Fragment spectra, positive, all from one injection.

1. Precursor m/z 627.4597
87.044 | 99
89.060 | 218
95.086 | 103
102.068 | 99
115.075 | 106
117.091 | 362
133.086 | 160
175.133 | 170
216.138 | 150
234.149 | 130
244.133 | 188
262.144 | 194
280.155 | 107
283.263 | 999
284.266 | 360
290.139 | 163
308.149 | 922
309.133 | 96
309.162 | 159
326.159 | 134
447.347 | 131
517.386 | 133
Ion C34H63N2O8+, likely [M+NH4]+ of C34H59NO8; structure open. This scan alone may not settle the call. Observed at 5.8 min.

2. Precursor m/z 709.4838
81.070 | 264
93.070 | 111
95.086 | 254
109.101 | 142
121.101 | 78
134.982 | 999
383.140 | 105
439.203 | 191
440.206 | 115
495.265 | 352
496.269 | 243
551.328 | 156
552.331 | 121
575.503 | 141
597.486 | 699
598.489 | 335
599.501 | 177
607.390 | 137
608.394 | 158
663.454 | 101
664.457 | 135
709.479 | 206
Fragments: 134.982 CH5NaO4P+, 95.086 C7H11+, 81.070 C6H9+. Ion C38H71NaO8P+, likely [M+Na]+ of C38H71O8P; structure open. Class: Glycerophospholipids. Observed at 5.8 min.
Structure candidates for C38H71O8P [M+Na]+, most likely first: 10% CCCCCC=CCC=CCCCCCCCC(=O)OC(COC(=O)CCCCCCCCCCCCCCC)COP(=O)(O)OC; 5% CCCC=CCC=CCCCCCCCC(=O)OC(COC(=O)CCCCCCCCCCCCCCCCC)COP(=O)(O)OC; 5% CCCCCCC=CCC=CCCCCCCCC(=O)OC(COC(=O)CCCCCCCCCCCCCC)COP(=O)(O)OC; 3% CCCCC=CCCCCCCCC(=O)OCC(COP(=O)(O)OC)OC(=O)CCCCCCCCCC=CCCCCCCCC; 77% none of these

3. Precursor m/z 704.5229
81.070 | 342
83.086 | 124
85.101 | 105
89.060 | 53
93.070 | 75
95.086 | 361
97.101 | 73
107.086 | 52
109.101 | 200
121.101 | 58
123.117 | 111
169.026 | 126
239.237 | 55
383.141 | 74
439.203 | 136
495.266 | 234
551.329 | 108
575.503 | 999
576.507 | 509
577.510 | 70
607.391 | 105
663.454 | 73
Peaks explained: 575.503 C37H67O4+, 95.086 C7H11+. [M+NH4]+ of C38H71O8P; a weak lead is CCCCC=CCC=CCCCCCCCC(=O)OC(COC(=O)CCCCCCCCCCCCCCCC)COP(=O)(O)OC or something close to it. Class: Glycerophospholipids. Observed at 5.8 min.
Structure candidates for C38H71O8P [M+NH4]+, most likely first: 30% CCCCCC=CCC=CCCCCCCCC(=O)OC(COC(=O)CCCCCCCCCCCCCCC)COP(=O)(O)OC; 4% CCCCC=CCC=CCCCCCCCC(=O)OC(COC(=O)CCCCCCCCCCCCCCCC)COP(=O)(O)OC; 66% none of these

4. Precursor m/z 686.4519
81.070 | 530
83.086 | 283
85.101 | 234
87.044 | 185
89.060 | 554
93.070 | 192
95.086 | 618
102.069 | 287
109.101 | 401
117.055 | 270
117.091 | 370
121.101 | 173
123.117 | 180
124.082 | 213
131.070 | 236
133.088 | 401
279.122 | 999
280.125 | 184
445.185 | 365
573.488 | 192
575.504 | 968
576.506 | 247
Small ions: 117.055 C5H9O3+, 109.101 C8H13+, 95.086 C7H11+, 93.070 C7H9+, 89.060 C4H9O2+, 85.101 C6H13+, 83.086 C6H11+, 81.070 C6H9+. No confident formula. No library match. Observed at 5.8 min.

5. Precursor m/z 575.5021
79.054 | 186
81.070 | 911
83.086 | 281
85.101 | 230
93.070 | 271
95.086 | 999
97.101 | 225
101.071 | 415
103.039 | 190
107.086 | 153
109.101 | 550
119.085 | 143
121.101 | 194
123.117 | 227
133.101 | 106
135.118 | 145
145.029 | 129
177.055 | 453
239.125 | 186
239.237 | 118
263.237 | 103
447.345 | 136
Tentative composition C37H67O4+. This spectrum alone may not be enough to confirm it. Observed at 5.8 min.

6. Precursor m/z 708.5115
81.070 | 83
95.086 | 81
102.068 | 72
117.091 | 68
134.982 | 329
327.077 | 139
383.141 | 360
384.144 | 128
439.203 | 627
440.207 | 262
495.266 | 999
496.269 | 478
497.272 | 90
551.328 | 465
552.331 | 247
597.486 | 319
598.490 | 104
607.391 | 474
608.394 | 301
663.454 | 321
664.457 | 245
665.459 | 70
Precursor loses C2H7N to 663.454. Small ions: 95.086 C7H11+, 81.070 C6H9+. No confident formula. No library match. Observed at 5.8 min.

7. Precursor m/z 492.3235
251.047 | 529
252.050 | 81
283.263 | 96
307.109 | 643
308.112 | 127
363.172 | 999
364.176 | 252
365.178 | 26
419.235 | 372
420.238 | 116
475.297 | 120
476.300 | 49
Precursor loses NH3 to 475.297. [M+NH4]+ of C28H43O4P; best candidate, uncertain: bis(2,4-ditert-butylphenyl) hydrogen phosphate, CC(C)(C)c1ccc(OP(=O)(O)Oc2ccc(C(C)(C)C)cc2C(C)(C)C)c(C(C)(C)C)c1. Class: Organic phosphoric acids and derivatives. Observed at 5.8 min.
Structure candidates for C28H43O4P [M+NH4]+, most likely first: 64% bis(2,4-ditert-butylphenyl) hydrogen phosphate, CC(C)(C)c1ccc(OP(=O)(O)Oc2ccc(C(C)(C)C)cc2C(C)(C)C)c(C(C)(C)C)c1; 4% bis(2,6-ditert-butylphenyl) hydrogen phosphate, CC(C)(C)c1cccc(C(C)(C)C)c1OP(=O)(O)Oc1c(C(C)(C)C)cccc1C(C)(C)C; 3% bis(3,5-ditert-butylphenyl) hydrogen phosphate, CC(C)(C)c1cc(OP(=O)(O)Oc2cc(C(C)(C)C)cc(C(C)(C)C)c2)cc(C(C)(C)C)c1; 29% none of these

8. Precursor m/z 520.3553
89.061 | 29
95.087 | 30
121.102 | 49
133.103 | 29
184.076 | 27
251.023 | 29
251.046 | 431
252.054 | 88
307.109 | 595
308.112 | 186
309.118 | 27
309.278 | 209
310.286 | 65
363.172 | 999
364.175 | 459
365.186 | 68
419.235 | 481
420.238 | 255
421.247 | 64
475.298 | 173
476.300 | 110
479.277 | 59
Precursor loses C2H7N to 475.298. [M+NH4]+ of C30H47O4P; best candidate, uncertain: bis(2,4-ditert-butylphenyl) ethyl phosphate, CCOP(=O)(Oc1ccc(C(C)(C)C)cc1C(C)(C)C)Oc1ccc(C(C)(C)C)cc1C(C)(C)C. Observed at 5.8 min.
Structure candidates for C30H47O4P [M+NH4]+, most likely first: 66% bis(2,4-ditert-butylphenyl) ethyl phosphate, CCOP(=O)(Oc1ccc(C(C)(C)C)cc1C(C)(C)C)Oc1ccc(C(C)(C)C)cc1C(C)(C)C; 34% none of these

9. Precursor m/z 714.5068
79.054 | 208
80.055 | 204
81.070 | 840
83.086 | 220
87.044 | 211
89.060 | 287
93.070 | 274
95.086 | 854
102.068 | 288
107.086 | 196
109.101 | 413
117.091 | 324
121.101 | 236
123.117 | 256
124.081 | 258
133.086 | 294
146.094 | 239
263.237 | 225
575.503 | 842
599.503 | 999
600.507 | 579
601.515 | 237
Tentative composition C39H73NO8P+. Observed at 5.8 min.

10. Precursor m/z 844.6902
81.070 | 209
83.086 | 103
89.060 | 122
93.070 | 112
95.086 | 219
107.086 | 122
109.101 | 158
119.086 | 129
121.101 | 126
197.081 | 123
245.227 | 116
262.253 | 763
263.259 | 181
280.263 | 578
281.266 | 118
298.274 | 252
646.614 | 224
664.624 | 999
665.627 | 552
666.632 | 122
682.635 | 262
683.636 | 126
Precursor loses C6H10O5 to 682.635, C6H12O6 to 664.624. Fragment formulas: 664.624 C42H82NO4+, 280.263 C18H34NO+, 262.253 C18H32N+. A weak lead: HexCer 42:1;O4, C48H93NO10, [M+H]+. Observed at 5.8 min.

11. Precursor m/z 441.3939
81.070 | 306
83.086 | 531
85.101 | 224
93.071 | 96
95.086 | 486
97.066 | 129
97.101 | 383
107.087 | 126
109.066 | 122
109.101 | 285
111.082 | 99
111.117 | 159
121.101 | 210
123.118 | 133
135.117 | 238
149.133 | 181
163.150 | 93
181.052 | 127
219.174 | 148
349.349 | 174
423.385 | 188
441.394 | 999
Assigned ions: 97.101 C7H13+, 95.086 C7H11+, 83.086 C6H11+. A weak lead: MG 24:1, C27H52O4, [M+H]+. Observed at 5.9 min.

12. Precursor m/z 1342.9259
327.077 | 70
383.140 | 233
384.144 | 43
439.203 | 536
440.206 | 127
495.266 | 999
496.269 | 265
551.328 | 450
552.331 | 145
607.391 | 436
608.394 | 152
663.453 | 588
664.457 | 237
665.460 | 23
Composition C84H130NO8P2+; not identified further. Another ion of the same compound would help confirm this. Observed at 5.9 min.

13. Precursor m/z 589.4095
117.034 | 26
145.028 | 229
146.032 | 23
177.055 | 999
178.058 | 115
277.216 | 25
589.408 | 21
Tentative composition C35H57O7+. Observed at 5.9 min.

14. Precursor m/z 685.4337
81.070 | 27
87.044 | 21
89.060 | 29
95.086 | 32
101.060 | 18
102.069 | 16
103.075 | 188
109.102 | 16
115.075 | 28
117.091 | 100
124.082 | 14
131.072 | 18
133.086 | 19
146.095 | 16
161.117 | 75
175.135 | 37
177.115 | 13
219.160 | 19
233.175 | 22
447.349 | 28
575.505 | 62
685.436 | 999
Small ions: 117.091 C6H13O2+, 115.075 C6H11O2+, 101.060 C5H9O2+, 89.060 C4H9O2+, 87.044 C4H7O2+, 81.070 C6H9+. No confident formula. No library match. Observed at 5.9 min.

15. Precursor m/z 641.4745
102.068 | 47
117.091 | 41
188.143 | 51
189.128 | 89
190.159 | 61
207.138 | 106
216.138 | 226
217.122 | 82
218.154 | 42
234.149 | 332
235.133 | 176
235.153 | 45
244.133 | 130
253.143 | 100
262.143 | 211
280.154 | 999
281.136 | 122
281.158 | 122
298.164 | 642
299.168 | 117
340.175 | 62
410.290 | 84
Tentative composition C35H65N2O8+. Observed at 5.9 min.

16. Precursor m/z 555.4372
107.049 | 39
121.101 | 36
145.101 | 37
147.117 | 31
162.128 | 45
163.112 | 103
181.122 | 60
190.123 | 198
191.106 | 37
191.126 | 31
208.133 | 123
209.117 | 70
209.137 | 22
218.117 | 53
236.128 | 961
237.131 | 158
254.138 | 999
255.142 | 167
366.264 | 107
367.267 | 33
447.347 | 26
Main product ions: 254.138 C13H20NO4+, 236.128 C13H18NO3+, 190.123 C12H16NO+. Tentative composition C31H59N2O6+. Observed at 5.9 min.

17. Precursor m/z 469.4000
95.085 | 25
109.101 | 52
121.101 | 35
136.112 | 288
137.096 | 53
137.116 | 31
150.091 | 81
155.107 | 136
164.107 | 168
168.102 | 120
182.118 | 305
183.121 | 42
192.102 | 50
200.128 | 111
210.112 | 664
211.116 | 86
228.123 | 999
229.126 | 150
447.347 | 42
Small ions: 137.096 C9H13O+, 136.112 C9H14N+, 109.101 C8H13+. Ranked ion formulas (unconfirmed): C27H53N2O4+ 0.62. The first would be C27H52N2O4 as [M+H]+. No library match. Observed at 6.0 min.

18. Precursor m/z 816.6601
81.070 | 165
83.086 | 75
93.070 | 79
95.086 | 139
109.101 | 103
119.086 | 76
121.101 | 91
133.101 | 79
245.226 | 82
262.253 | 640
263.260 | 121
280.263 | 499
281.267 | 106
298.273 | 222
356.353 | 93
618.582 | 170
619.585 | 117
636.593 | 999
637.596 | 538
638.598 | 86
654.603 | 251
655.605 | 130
Ion C46H90NO10+, likely [M+H]+ of C46H89NO10; structure open. Observed at 6.0 min.

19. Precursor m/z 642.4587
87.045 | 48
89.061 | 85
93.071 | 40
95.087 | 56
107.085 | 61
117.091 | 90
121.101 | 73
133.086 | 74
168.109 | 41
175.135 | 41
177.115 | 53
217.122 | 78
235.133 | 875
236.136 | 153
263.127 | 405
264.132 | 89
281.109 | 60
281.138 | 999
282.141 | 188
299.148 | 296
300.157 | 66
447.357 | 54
Tentative composition C35H64NO9+. Another ion of the same compound would help confirm this. Observed at 6.0 min.

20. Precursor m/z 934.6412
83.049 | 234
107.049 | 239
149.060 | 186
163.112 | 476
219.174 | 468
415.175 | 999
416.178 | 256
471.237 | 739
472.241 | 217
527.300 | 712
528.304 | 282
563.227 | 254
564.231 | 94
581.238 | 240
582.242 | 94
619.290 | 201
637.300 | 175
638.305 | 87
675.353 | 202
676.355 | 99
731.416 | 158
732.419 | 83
Fragment formulas: 581.238 C32H37O10+, 527.300 C31H43O7+, 471.237 C27H35O7+, 415.175 C23H27O7+, 219.174 C15H23O+, 163.112 C11H15O+. [M+NH4]+ of C56H84O10, probably CC(C)(C)c1cc(CCC(=O)OCC(CO)(COC(=O)CCc2cc(C(C)(C)C)c(O)c(C(C)(C)C)c2)COC(=O)CCc2cc(C(C)(C)C)c(O)c(C(C)(C)C)c2)cc(C(C)(C)C)c1O. Observed at 6.0 min.
Structure candidates for C56H84O10 [M+NH4]+, most likely first: 75% CC(C)(C)c1cc(CCC(=O)OCC(CO)(COC(=O)CCc2cc(C(C)(C)C)c(O)c(C(C)(C)C)c2)COC(=O)CCc2cc(C(C)(C)C)c(O)c(C(C)(C)C)c2)cc(C(C)(C)C)c1O; 25% none of these

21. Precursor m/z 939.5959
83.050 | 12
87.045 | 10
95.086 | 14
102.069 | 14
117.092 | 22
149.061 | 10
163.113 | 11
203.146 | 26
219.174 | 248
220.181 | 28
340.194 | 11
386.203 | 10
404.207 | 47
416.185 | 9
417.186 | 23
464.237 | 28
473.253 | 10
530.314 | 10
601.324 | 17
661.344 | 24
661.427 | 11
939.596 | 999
Peaks explained: 417.186 C30H25O2+, 219.174 C15H23O+, 117.092 C6H13O2+, 95.086 C7H11+. Tentative composition C56H84NaO10+. Observed at 6.0 min.
Structure candidates for C56H84O10 [M+Na]+, most likely first: 46% CC(C)(C)c1cc(CCC(=O)OCC(CO)(COC(=O)CCc2cc(C(C)(C)C)c(O)c(C(C)(C)C)c2)COC(=O)CCc2cc(C(C)(C)C)c(O)c(C(C)(C)C)c2)cc(C(C)(C)C)c1O; 54% none of these

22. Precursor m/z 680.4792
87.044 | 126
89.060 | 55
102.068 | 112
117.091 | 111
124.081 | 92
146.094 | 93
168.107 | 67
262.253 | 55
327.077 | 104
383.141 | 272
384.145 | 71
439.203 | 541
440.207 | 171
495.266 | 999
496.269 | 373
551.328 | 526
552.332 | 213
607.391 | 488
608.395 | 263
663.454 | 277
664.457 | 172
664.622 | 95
Precursor loses NH3 to 663.454. Peaks explained: 607.391 C38H56O4P+, 551.328 C34H48O4P+, 495.266 C30H40O4P+, 439.203 C26H32O4P+. [M+NH4]+ of C42H63O4P, probably Tris(2,4-di-tert-butylphenyl)phosphate, CC(C)(C)c1ccc(OP(=O)(Oc2ccc(C(C)(C)C)cc2C(C)(C)C)Oc2ccc(C(C)(C)C)cc2C(C)(C)C)c(C(C)(C)C)c1. Class: Organic phosphoric acids and derivatives. Observed at 6.0 min.
Structure candidates for C42H63O4P [M+NH4]+, most likely first: 83% Tris(2,4-di-tert-butylphenyl)phosphate, CC(C)(C)c1ccc(OP(=O)(Oc2ccc(C(C)(C)C)cc2C(C)(C)C)Oc2ccc(C(C)(C)C)cc2C(C)(C)C)c(C(C)(C)C)c1; 17% none of these

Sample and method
Organism: Zea mays with Bacillus subtilis
Acquired on: Q-Exactive
Preparation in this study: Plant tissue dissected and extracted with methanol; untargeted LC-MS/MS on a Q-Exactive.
Material: corn plant tissue
Treatment: Bacillus subtilis inoculation
Extract: methanol
Data set: Corn-Bacillus Interaction V
Keywords: Metabolomics, LC-MS/MS, Corn, Plant Microbe interaction
